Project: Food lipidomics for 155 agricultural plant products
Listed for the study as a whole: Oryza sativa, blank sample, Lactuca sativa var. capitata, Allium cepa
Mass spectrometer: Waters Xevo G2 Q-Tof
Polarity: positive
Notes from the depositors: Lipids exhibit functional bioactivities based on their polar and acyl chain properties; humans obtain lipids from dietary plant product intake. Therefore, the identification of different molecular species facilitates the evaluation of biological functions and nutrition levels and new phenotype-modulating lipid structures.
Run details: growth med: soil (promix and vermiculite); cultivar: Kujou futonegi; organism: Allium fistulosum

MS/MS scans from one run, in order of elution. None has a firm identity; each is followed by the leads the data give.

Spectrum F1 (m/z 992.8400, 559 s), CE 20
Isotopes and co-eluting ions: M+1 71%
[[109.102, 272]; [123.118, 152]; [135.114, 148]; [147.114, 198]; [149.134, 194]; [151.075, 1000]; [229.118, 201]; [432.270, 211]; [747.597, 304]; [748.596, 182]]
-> Small ions: 123.118 C9H15+, 109.102 C8H13+. No confident formula. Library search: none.

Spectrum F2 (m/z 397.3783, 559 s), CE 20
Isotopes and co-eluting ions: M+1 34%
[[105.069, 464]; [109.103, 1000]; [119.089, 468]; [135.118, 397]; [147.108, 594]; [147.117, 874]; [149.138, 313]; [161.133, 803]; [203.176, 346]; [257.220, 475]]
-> Ion formula C29H49+; adduct and structure open. May be an in-source fragment. Some main peaks are unassigned, so the spectrum may be mixed.

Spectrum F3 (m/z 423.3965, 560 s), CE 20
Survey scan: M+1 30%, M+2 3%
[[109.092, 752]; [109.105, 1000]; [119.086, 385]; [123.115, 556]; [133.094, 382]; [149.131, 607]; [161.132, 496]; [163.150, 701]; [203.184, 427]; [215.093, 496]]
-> Small ions: 119.086 C9H11+. No confident formula. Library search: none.

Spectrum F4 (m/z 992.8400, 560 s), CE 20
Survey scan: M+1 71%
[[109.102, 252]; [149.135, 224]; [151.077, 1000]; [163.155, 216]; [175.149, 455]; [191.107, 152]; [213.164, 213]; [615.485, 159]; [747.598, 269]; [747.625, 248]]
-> Small ions: 163.155 C6H19N4O+, 109.102 C8H13+. No confident formula. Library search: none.

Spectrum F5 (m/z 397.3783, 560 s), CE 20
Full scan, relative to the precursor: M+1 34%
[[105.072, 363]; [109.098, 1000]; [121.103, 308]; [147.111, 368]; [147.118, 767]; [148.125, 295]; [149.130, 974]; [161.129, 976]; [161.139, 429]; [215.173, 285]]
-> Ion formula C29H49+; adduct and structure open. May be an in-source fragment. Some main peaks are unassigned, so the spectrum may be mixed.

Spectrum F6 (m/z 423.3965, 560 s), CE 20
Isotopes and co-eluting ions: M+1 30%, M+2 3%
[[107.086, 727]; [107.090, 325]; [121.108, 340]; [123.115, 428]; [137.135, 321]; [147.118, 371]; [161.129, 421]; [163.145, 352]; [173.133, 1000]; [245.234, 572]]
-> Tentative composition C31H51+. Some main peaks are unassigned, so the spectrum may be mixed.

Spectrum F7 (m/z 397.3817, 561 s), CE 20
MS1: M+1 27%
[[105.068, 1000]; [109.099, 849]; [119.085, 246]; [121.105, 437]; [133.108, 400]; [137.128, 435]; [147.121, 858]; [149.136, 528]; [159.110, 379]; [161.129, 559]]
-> Ion formula C29H49+; adduct and structure open. May be an in-source fragment. Some main peaks are unassigned, so the spectrum may be mixed.

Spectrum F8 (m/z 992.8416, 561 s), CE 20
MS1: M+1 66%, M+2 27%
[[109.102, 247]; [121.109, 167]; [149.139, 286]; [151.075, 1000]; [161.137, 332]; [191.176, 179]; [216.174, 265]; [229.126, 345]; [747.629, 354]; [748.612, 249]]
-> Small ions: 149.139 C5H17N4O+, 109.102 C8H13+. No confident formula. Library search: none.

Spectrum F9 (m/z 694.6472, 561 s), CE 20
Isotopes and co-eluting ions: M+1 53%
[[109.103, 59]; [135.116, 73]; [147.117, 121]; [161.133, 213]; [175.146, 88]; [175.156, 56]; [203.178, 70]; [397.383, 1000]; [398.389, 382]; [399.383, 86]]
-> Tentatively SE 29:1/18:2, CCCCCC=CCC=CCCCCCCCC(=O)OC1CCC2(C)C(=CCC3C2CCC2(C)C(C(C)CCC(CC)C(C)C)CCC32)C1 or a related isomer (C47H80O2, [M+NH4]+).
Ranked candidates for C47H80O2 [M+NH4]+: SE 29:1/18:2, CCCCCC=CCC=CCCCCCCCC(=O)OC1CCC2(C)C(=CCC3C2CCC2(C)C(C(C)CCC(CC)C(C)C)CCC32)C1, p=0.51; other, p=0.49
Peak formulas, by exact mass: 147.117 C11H15+; 161.133 C12H17+; 203.178 C15H23+; 397.383 C29H49+; 398.389 C29H50+•

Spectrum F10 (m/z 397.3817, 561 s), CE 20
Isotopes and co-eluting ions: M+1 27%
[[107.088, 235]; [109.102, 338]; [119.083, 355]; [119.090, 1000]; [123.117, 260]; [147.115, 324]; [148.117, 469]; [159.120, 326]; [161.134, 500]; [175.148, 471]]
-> Ion formula C29H49+; adduct and structure open. May be an in-source fragment. Some main peaks are unassigned, so the spectrum may be mixed.

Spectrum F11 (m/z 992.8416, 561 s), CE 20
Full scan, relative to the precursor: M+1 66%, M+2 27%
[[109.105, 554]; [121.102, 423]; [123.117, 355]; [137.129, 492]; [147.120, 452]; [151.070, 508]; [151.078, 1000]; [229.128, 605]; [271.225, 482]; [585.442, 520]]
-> Small ions: 123.117 C9H15+. No confident formula. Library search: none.

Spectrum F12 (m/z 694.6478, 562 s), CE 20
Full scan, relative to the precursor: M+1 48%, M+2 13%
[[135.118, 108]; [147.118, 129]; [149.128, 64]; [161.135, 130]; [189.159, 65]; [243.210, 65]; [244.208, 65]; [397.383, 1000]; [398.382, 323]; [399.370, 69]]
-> Likely formula C47H80O2 ([M+NH4]+, ion C47H84NO2+). This scan alone may not settle the call.
Ranked candidates for C47H80O2 [M+NH4]+: SE 29:1/18:2, CCCCCC=CCC=CCCCCCCCC(=O)OC1CCC2(C)C(=CCC3C2CCC2(C)C(C(C)CCC(CC)C(C)C)CCC32)C1, p=0.12; CCCCCCC=CC=CCCCCCCCC(=O)OC1CCC2(C)C(=CCC3C2CCC2(C)C(C(C)CCC(CC)C(C)C)CCC32)C1, p=0.08; CC=C(CCC(C)C1CCC2C3CC=C4CC(OC(=O)CCCCCCCC=CCCCCCCCC)CCC4(C)C3CCC12C)C(C)C, p=0.05; CCCCCCCCCC=CC=CCCCCCC(=O)OC1CCC2(C)C(=CCC3C2CCC2(C)C(C(C)CCC(C)C(C)C)CCC32)C1, p=0.05; CCCCCC1CC1CC1CC1CCCCCCCC(=O)OC1CCC2(C)C(=CCC3C2CCC2(C)C(C(C)CCCC(C)C)CCC32)C1, p=0.04; other, p=0.66
Peak formulas, by exact mass: 147.118 C11H15+; 243.210 C18H27+; 244.208 C17H26N+; 397.383 C29H49+

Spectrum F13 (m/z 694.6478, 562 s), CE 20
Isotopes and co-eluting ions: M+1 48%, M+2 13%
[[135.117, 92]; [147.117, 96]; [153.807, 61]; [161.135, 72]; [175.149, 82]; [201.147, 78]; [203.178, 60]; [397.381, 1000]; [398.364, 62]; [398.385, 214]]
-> Tentatively SE 29:1/18:2, CCCCCC=CCC=CCCCCCCCC(=O)OC1CCC2(C)C(=CCC3C2CCC2(C)C(C(C)CCC(CC)C(C)C)CCC32)C1 or a related isomer (C47H80O2, [M+NH4]+). Likely class: Steroids and steroid derivatives.
Ranked candidates for C47H80O2 [M+NH4]+: SE 29:1/18:2, CCCCCC=CCC=CCCCCCCCC(=O)OC1CCC2(C)C(=CCC3C2CCC2(C)C(C(C)CCC(CC)C(C)C)CCC32)C1, p=0.53; other, p=0.47
Peak formulas, by exact mass: 147.117 C11H15+; 175.149 C13H19+; 397.381 C29H49+

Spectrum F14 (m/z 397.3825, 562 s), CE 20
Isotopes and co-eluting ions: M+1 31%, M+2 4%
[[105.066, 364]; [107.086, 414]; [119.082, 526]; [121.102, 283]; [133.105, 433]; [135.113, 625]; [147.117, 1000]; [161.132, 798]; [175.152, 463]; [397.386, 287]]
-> Ion formula C29H49+; adduct and structure open. May be an in-source fragment. Some main peaks are unassigned, so the spectrum may be mixed.

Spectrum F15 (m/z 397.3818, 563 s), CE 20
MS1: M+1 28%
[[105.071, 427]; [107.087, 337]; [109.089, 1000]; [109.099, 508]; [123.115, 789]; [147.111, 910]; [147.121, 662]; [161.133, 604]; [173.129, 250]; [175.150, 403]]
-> Tentative composition C29H49+. May be an in-source fragment. Some main peaks are unassigned, so the spectrum may be mixed.

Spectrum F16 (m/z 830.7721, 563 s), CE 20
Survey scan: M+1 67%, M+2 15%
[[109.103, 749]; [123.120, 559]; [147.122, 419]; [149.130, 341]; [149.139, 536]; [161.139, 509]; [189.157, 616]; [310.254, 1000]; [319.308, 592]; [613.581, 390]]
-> Tentative composition C57H100NO2+. This scan alone may not settle the call. Some main peaks are unassigned, so the spectrum may be mixed.

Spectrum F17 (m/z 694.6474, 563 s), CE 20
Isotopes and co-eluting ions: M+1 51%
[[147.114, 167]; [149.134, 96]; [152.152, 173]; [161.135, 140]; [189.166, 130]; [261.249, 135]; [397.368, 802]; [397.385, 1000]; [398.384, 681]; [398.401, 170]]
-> Ion formula C47H84NO2+; adduct and structure open. This scan alone may not settle the call.
Peak formulas, by exact mass: 397.368 C28H47N+•; 397.385 C29H49+; 398.401 C25H52NO2+

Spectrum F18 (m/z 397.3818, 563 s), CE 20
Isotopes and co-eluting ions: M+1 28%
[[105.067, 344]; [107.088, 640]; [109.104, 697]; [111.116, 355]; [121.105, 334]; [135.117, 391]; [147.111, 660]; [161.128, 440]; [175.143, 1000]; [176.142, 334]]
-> Ion formula C29H49+; adduct and structure open. May be an in-source fragment. Some main peaks are unassigned, so the spectrum may be mixed.

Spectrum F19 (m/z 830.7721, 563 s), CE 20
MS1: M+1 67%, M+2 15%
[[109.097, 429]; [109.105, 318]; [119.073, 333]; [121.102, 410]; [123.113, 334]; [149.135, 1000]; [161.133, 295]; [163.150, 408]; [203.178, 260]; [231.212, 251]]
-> Tentative composition C57H100NO2+. This scan alone may not settle the call. Some main peaks are unassigned, so the spectrum may be mixed.

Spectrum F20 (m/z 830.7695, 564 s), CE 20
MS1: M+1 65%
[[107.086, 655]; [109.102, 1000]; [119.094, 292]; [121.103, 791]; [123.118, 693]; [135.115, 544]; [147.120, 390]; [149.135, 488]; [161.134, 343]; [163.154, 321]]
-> Tentative composition C57H100NO2+. This scan alone may not settle the call. Some main peaks are unassigned, so the spectrum may be mixed.

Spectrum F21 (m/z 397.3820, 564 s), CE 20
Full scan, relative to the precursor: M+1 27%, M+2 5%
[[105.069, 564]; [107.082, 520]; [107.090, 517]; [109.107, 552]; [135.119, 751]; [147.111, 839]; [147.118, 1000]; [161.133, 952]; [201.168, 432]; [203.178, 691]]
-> Ion formula C29H49+; adduct and structure open. May be an in-source fragment. Some main peaks are unassigned, so the spectrum may be mixed.

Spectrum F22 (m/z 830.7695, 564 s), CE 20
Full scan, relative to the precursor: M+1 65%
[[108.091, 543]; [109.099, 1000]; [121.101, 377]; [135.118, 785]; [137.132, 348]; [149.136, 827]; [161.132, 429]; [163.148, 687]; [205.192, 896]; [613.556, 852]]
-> Tentative composition C57H100NO2+. This scan alone may not settle the call. Some main peaks are unassigned, so the spectrum may be mixed.

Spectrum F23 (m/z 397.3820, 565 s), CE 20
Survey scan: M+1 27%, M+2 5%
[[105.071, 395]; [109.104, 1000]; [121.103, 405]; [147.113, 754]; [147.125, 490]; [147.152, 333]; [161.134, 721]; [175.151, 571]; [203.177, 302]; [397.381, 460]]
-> Tentative composition C29H49+. May be an in-source fragment. Some main peaks are unassigned, so the spectrum may be mixed.

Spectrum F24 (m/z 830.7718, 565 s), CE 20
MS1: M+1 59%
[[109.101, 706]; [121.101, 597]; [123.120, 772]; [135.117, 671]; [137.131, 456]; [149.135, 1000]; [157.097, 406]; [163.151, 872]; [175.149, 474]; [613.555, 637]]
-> Tentative composition C57H100NO2+. This scan alone may not settle the call.

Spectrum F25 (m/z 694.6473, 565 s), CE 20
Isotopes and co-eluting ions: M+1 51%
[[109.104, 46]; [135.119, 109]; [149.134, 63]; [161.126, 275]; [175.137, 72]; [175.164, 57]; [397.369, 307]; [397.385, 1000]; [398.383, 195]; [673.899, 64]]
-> Ion formula C47H84NO2+; adduct and structure open. Likely class: Steroids and steroid derivatives. This scan alone may not settle the call.
Peak formulas, by exact mass: 397.369 C28H47N+•; 397.385 C29H49+

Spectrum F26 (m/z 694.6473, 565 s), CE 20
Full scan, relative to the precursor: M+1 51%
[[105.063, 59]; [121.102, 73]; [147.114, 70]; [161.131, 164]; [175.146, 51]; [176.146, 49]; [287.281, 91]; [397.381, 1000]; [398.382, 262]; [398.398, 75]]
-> Likely SE 29:1/18:2, CCCCCC=CCC=CCCCCCCCC(=O)OC1CCC2(C)C(=CCC3C2CCC2(C)C(C(C)CCC(CC)C(C)C)CCC32)C1 or a close isomer (C47H80O2, [M+NH4]+).
Ranked candidates for C47H80O2 [M+NH4]+: SE 29:1/18:2, CCCCCC=CCC=CCCCCCCCC(=O)OC1CCC2(C)C(=CCC3C2CCC2(C)C(C(C)CCC(CC)C(C)C)CCC32)C1, p=0.27; CCCCCCC=CC=CCCCCCCCC(=O)OC1CCC2(C)C(=CCC3C2CCC2(C)C(C(C)CCC(CC)C(C)C)CCC32)C1, p=0.16; CC=C(CCC(C)C1CCC2C3CC=C4CC(OC(=O)CCCCCCCC=CCCCCCCCC)CCC4(C)C3CCC12C)C(C)C, p=0.08; CCCCCCCCCC=CC=CCCCCCC(=O)OC1CCC2(C)C(=CCC3C2CCC2(C)C(C(C)CCC(C)C(C)C)CCC32)C1, p=0.06; other, p=0.43
Peak formulas, by exact mass: 397.381 C29H49+; 398.398 C25H52NO2+

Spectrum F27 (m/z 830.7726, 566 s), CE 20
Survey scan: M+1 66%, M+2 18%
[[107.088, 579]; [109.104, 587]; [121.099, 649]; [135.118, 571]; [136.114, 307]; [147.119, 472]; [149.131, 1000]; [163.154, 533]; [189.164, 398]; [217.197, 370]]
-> Tentative composition C57H100NO2+. Some main peaks are unassigned, so the spectrum may be mixed.

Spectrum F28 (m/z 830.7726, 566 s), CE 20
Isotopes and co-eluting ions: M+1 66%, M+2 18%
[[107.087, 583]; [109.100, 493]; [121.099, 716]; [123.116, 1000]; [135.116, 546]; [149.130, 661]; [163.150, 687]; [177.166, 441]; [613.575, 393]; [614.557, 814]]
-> Tentative composition C57H100NO2+. This scan alone may not settle the call. Some main peaks are unassigned, so the spectrum may be mixed.

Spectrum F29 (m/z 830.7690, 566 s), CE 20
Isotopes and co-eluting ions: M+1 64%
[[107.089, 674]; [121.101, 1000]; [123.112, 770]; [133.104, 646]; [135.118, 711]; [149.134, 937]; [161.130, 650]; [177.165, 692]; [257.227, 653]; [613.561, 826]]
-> Tentative composition C57H100NO2+. Some main peaks are unassigned, so the spectrum may be mixed.

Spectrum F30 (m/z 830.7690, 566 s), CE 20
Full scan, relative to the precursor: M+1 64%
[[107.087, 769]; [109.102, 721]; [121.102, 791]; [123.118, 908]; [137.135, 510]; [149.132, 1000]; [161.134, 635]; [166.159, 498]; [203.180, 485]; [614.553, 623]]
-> Tentative composition C57H100NO2+. Some main peaks are unassigned, so the spectrum may be mixed.

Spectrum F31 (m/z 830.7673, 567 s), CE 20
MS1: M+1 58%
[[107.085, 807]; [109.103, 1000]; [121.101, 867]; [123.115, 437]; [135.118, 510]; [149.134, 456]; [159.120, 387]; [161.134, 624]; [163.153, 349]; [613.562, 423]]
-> Tentative composition C57H100NO2+. This scan alone may not settle the call. Some main peaks are unassigned, so the spectrum may be mixed.

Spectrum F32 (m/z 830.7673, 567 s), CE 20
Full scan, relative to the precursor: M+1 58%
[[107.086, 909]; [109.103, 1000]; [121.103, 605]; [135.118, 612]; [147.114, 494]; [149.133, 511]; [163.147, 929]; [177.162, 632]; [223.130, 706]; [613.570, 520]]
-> Tentative composition C57H100NO2+. This scan alone may not settle the call. Some main peaks are unassigned, so the spectrum may be mixed.

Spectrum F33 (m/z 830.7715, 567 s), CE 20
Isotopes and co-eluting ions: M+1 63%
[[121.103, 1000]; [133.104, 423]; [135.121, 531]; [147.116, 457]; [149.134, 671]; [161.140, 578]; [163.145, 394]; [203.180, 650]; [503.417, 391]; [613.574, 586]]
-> Tentative composition C57H100NO2+. Some main peaks are unassigned, so the spectrum may be mixed.

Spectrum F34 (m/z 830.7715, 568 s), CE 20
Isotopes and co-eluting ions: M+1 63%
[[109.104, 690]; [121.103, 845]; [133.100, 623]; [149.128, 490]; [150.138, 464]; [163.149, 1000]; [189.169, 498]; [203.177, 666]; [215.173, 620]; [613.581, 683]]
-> Tentative composition C57H100NO2+. This scan alone may not settle the call. Some main peaks are unassigned, so the spectrum may be mixed.
